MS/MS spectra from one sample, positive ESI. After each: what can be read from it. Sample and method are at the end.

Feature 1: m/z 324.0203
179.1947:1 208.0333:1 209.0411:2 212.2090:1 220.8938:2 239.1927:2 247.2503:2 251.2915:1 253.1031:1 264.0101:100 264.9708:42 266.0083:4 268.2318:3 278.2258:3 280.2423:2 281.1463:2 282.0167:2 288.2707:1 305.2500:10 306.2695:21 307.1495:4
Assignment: Reads as inorganic or metal-containing ion. This scan alone may not settle the call. Estimated probability 0.78. RT 84.3 min.

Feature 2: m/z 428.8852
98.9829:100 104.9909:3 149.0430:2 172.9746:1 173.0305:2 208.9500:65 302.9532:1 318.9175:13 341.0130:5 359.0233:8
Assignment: Reads as inorganic or metal-containing ion. Estimated probability 0.80. RT 84.5 min.

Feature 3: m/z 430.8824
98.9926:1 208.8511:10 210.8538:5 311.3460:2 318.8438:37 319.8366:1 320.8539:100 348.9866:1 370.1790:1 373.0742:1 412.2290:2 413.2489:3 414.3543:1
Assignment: Reads as inorganic or metal-containing ion. This scan alone may not settle the call. Estimated probability 0.78. RT 84.8 min.

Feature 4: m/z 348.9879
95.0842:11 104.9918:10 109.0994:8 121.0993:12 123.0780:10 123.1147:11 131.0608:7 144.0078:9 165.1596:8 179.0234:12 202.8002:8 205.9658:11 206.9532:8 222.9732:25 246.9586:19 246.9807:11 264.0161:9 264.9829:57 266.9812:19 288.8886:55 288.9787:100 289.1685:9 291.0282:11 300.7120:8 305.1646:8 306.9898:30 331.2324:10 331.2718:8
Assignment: Reads as inorganic or metal-containing ion. Estimated probability 0.80. RT 84.9 min.

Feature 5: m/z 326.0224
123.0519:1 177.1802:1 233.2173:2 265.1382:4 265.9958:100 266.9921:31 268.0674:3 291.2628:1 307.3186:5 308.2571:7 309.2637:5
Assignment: Reads as inorganic or metal-containing ion. This scan alone may not settle the call. Estimated probability 0.78. RT 85.3 min.

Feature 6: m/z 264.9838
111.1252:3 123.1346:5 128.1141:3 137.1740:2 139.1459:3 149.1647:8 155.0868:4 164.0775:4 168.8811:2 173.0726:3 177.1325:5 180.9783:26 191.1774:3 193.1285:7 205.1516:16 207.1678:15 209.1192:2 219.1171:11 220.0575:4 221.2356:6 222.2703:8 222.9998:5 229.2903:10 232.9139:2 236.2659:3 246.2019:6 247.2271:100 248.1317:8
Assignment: Reads as inorganic or metal-containing ion. This scan alone may not settle the call. Estimated probability 0.78. RT 85.3 min.

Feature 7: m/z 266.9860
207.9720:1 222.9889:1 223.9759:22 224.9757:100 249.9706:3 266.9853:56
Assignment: Reads as inorganic or metal-containing ion. Estimated probability 0.80. RT 85.3 min.

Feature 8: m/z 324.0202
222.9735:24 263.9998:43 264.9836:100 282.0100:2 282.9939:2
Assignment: Tentative formulas, best first: C10H14NO7S2+, score 0.13. Neutral losses: C2H4O2 to 263.9998. RT 85.3 min.

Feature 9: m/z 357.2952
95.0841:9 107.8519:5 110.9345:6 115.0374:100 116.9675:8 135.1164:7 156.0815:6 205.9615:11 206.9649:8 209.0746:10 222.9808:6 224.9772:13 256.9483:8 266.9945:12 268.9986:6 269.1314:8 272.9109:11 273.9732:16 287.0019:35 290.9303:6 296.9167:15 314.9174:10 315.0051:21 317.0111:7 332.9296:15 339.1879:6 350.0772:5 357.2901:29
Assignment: Low-mass fragments fit 156.0815 C11H10N+, 135.1164 C10H15+. RT 85.4 min.

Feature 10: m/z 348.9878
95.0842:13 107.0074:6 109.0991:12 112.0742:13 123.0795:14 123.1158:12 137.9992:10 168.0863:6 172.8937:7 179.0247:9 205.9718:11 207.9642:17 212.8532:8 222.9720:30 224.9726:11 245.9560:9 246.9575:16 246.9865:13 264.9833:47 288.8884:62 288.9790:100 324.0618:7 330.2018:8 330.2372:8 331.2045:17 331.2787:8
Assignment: Reads as inorganic or metal-containing ion. Estimated probability 0.80. RT 85.9 min.

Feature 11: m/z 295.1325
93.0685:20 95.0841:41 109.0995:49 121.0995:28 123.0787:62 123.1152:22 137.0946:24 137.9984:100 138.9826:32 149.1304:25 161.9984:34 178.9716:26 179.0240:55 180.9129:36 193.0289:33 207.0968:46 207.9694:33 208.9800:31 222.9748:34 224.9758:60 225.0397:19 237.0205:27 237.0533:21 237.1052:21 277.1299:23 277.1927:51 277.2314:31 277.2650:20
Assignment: Ion formula probably C19H19O3+. This scan alone may not settle the call. RT 86.2 min.

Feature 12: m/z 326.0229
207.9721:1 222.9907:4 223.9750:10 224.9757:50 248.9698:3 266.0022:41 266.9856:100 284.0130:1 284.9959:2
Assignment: Reads as inorganic or metal-containing ion. Estimated probability 0.80. RT 86.3 min.

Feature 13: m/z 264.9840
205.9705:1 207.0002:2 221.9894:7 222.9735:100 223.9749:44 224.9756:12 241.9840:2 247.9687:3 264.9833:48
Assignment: Reads as inorganic or metal-containing ion. Estimated probability 0.80. RT 86.3 min.

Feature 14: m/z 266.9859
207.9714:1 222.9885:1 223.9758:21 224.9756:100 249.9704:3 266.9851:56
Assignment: Reads as inorganic or metal-containing ion. Estimated probability 0.80. RT 86.3 min.

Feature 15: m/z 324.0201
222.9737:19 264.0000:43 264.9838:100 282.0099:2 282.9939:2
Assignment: Tentative formulas, best first: C10H14NO7S2+, score 0.09. Neutral losses: C2H4O2 to 264.0000. RT 86.4 min.

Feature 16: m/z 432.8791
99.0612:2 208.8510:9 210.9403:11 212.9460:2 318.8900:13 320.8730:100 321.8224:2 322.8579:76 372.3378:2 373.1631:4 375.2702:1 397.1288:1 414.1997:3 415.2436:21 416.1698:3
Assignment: Reads as inorganic or metal-containing ion. Estimated probability 0.80. RT 86.4 min.

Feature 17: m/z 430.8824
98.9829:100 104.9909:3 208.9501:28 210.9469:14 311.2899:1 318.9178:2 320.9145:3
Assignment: Reads as inorganic or metal-containing ion. Estimated probability 0.80. RT 86.8 min.

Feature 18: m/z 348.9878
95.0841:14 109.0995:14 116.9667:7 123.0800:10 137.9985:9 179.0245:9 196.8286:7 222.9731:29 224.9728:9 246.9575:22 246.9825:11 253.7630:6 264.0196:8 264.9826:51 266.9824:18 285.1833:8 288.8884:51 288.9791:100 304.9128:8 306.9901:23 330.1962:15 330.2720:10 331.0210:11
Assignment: Reads as inorganic or metal-containing ion. Estimated probability 0.80. RT 86.9 min.

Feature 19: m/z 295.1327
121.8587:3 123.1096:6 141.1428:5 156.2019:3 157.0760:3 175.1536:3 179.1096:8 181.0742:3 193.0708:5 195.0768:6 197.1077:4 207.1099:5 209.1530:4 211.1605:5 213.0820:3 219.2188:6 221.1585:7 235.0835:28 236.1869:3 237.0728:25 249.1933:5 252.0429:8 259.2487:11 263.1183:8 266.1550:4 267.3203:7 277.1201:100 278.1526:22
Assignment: Tentative formulas, best first: C11H23N2O5S+, score 0.32. RT 87.2 min.

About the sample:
Sample origin: Homo sapiens
MS platform: LTQ Orbitrap Velos
Material: cultured lung cells, lipid extract
Method: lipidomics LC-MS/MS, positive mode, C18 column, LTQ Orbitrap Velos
Time: 0 h
Extract: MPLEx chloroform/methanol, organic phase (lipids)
Strain: Calu-3
Treatment: mock infection
Title: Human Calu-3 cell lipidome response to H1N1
